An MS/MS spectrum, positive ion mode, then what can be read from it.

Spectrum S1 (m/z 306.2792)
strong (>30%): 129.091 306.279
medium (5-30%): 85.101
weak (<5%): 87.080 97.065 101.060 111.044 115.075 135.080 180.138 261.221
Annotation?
Ion formula probably C20H36NO+. Much of the strong signal is not assigned to this ion. tR 558 s.

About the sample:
Source given for the study: environmental samples
MS platform: Q Exactive
Study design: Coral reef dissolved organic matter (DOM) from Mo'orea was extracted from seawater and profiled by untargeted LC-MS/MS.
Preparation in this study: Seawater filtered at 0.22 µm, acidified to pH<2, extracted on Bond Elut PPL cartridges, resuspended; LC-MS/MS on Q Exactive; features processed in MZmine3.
Setting: coral reef, Mo'orea
Method: Q Exactive LC-MS/MS, PPL extract
Material: seawater DOM (PPL extract)
Data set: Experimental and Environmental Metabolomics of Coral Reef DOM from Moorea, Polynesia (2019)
